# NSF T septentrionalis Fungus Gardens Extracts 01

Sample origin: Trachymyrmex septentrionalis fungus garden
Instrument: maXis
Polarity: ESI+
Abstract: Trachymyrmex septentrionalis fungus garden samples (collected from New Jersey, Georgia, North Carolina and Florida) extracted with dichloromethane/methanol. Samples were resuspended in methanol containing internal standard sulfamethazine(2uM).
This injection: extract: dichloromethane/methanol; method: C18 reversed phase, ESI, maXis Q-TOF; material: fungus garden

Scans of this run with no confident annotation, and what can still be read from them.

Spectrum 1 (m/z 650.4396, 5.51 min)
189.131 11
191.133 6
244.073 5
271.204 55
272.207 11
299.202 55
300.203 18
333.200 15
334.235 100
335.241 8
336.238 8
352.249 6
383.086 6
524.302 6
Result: Tentative composition C40H60NO6+. A better scan would help confirm this.
Fragment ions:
524.302 C31H42NO6+
352.249 C20H34NO4+
299.202 C20H27O2+
271.204 C19H27O+

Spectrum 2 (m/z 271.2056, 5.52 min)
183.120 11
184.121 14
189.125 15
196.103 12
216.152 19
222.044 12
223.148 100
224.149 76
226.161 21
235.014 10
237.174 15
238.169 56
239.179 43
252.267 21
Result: Tentative composition C19H27O+. Possibly formed in the source.

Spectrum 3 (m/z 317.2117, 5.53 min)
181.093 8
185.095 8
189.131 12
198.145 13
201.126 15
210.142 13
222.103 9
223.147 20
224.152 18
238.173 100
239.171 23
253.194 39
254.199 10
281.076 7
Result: The ion is C20H29O3+. A better scan would help confirm this.

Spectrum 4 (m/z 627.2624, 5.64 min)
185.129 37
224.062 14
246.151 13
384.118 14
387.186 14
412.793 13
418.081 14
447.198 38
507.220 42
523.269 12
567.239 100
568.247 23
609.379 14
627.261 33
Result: Tentative composition C28H44NaO14+.
Fragment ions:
627.261 C28H44NaO14+ (precursor)
568.247 C26H41NaO12+•
567.239 C26H40NaO12+ (C2H4O2 lost)
447.198 C22H32NaO8+
387.186 C15H31O11+

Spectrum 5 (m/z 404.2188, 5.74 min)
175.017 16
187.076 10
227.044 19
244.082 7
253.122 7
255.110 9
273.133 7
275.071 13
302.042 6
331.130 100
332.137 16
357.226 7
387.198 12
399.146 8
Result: Tentative composition C22H26N7O+.
Fragment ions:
332.137 C18H16N6O+•
331.130 C18H15N6O+ (C4H11N lost)

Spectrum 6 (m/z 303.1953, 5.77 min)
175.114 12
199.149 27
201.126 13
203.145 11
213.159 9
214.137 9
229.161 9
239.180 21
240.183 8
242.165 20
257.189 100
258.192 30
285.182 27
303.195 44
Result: The ion is C19H27O3+. A better scan would help confirm this.
Fragment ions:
303.195 C19H27O3+ (precursor)
257.189 C18H25O+ (CH2O2 lost)
239.180 C18H23+ (CH2O2 + H2O lost)
201.126 C14H17O+

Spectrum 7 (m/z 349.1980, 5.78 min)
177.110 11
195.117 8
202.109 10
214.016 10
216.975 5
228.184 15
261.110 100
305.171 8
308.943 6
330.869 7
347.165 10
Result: Unknown.

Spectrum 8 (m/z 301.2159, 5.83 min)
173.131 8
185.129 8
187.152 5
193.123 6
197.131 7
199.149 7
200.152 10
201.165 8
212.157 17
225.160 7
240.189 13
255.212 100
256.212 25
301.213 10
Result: The ion is C20H29O2+. A better scan would help confirm this.

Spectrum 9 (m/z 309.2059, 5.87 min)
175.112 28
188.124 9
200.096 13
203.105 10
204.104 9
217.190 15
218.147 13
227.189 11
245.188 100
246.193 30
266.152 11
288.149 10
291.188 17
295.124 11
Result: The ion is C18H29O4+.

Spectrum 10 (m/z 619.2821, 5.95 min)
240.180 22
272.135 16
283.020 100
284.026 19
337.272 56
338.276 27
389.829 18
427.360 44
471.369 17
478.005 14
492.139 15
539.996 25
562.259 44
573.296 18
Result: Tentative composition C27H49NaO12P+. A better scan would help confirm this.

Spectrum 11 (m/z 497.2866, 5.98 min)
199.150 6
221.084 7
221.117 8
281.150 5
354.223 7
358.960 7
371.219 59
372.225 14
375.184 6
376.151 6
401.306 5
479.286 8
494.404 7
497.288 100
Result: Tentative composition C28H42NaO6+.

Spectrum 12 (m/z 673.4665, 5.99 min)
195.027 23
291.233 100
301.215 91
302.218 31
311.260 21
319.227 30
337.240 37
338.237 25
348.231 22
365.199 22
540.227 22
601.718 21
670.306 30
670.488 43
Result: The ion is C40H65O8+. A better scan would help confirm this.

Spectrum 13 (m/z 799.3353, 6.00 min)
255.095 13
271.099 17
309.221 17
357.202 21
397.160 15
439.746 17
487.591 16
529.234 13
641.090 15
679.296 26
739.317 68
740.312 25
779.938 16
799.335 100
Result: Tentative composition C36H56NaO18+.

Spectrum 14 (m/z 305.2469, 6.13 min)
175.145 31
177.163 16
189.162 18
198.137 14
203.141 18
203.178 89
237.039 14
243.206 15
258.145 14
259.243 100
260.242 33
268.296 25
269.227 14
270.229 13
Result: Tentative composition C20H33O2+. A better scan would help confirm this.

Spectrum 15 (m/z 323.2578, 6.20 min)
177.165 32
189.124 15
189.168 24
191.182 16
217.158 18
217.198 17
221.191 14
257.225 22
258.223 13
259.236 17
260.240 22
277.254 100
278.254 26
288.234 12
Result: Likely formula C20H34O3 ([M+H]+, ion C20H35O3+). Much of the strong signal is not assigned to this ion.

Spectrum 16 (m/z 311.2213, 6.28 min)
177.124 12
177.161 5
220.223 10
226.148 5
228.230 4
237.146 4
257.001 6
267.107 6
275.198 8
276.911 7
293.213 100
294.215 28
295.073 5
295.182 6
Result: Likely formula C18H30O4 ([M+H]+, ion C18H31O4+).

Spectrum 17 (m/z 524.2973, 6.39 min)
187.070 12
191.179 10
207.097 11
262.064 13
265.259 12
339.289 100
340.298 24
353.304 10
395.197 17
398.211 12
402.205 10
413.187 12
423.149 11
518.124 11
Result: Tentative composition C24H47NO9P+.
Fragment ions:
395.197 C21H32O5P+
353.304 C22H41O3+
339.289 C21H39O3+
191.179 C14H23+

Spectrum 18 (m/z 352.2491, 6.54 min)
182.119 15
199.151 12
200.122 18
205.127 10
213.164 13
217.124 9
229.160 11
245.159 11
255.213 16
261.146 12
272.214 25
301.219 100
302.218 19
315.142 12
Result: Tentative composition C20H34NO4+. A better scan would help confirm this.

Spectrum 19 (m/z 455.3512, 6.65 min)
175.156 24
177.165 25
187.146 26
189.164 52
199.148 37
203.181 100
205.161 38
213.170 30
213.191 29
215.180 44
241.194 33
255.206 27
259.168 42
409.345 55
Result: The ion is C30H47O3+.

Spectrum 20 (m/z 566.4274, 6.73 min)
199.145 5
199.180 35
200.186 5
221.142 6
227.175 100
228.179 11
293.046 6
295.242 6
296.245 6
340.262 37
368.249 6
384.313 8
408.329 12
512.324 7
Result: [M+H]+ of C30H55N5O5; a weak lead is Viscumamide, CCC(C)C1NC(=O)C(CC(C)C)NC(=O)C(C(C)CC)NC(=O)C(CC(C)C)NC(=O)C(CC(C)C)NC1=O or something close to it.
Fragment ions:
295.242 C22H31+
227.175 C12H23N2O2+
199.180 C11H23N2O+
Ranked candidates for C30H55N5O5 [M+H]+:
CC(C)CC1NC(=O)C(CC(C)C)NC(=O)C(CC(C)C)NC(=O)C(CC(C)C)NC(=O)C(CC(C)C)NC1=O: 0.19
Viscumamide, CCC(C)C1NC(=O)C(CC(C)C)NC(=O)C(C(C)CC)NC(=O)C(CC(C)C)NC(=O)C(CC(C)C)NC1=O: 0.13
Clavatustide C, CCC(C)C1NC(=O)C(CC(C)C)NC(=O)C(CC(C)C)NC(=O)C(CC(C)C)NC(=O)C(C(C)CC)NC1=O: 0.07
Cyclo-(L-Ile-Leu-Leu-Leu-Leu), CCC(C)C1NC(=O)C(CC(C)C)NC(=O)C(CC(C)C)NC(=O)C(CC(C)C)NC(=O)C(CC(C)C)NC1=O: 0.07
other: 0.54

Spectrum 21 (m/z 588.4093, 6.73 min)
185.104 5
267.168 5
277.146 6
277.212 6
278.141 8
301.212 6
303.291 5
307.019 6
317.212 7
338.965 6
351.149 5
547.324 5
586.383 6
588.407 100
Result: [M+Na]+ of C30H55N5O5; a weak lead is Viscumamide, CCC(C)C1NC(=O)C(CC(C)C)NC(=O)C(C(C)CC)NC(=O)C(CC(C)C)NC(=O)C(CC(C)C)NC1=O or something close to it. Another ion of the same compound would help confirm this.
Fragment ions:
588.407 C30H55N5NaO5+ (precursor)
317.212 C20H29O3+
303.291 C21H37N+•
301.212 C15H29N2O4+
267.168 C12H24N2NaO3+

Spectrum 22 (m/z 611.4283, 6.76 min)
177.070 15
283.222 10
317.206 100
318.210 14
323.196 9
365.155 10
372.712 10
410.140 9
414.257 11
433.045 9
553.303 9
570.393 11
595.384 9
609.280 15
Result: Tentative composition C36H60NaO6+. A better scan would help confirm this.

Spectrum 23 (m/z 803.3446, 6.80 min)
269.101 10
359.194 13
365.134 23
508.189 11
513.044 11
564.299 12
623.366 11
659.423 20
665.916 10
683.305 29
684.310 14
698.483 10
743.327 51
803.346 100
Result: Tentative composition C39H56NaO16+.

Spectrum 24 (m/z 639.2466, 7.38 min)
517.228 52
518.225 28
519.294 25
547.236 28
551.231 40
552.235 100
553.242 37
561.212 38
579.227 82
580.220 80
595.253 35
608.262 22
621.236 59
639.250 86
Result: Precursor loses H2O to 621.236, C2H4O2 to 579.227.

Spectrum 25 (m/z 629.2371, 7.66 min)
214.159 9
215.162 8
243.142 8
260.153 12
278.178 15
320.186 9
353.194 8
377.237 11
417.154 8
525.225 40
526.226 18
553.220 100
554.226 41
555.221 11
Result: Tentative composition C35H34N4NaO6+. A better scan would help confirm this.
Fragment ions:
320.186 C18H26NO4+
278.178 C19H22N2+•
243.142 C8H20N4NaO3+
214.159 C15H20N+

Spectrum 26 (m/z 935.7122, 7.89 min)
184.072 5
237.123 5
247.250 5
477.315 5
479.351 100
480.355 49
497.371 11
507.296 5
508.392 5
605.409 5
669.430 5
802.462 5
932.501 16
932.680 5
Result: Tentative composition C50H99N2O13+.
Fragment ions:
508.392 C37H50N+
507.296 C28H43O8+
479.351 C32H47O3+
237.123 C12H17N2O3+

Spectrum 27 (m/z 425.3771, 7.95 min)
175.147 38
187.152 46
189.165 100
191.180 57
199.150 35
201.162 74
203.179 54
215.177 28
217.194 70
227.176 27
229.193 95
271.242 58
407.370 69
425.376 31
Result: The ion is C30H49O+.

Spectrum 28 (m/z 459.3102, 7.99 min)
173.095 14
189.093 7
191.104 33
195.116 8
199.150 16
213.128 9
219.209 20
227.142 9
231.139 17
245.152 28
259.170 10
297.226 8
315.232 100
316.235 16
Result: The ion is C28H43O5+. A better scan would help confirm this.
Fragment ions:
315.232 C21H31O2+
259.170 C17H23O2+
231.139 C15H19O2+
227.142 C16H19O+
213.128 C15H17O+
195.116 C15H15+
173.095 C12H13O+
Ranked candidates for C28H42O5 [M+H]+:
Chaxine B, CC(C)C(C)C=CC(C)C1CCC2C(=CC(=O)OC3(C)CCC(O)CC3=O)C(=O)CCC21C: 0.12
CC(C)C(C)C=CC(C)C1CCC2C(=CC(=O)OC3CCC(C)(O)C(=O)C3)C(=O)CCC21C: 0.03
other: 0.85

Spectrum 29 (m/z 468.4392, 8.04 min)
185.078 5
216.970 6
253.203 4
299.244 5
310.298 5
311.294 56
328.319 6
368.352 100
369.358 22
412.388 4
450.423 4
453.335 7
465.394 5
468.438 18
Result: The ion is C29H58NO3+. A better scan would help confirm this.
Fragment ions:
468.438 C29H58NO3+ (precursor)
368.352 C23H46NO2+
328.319 C20H42NO2+
311.294 C20H39O2+
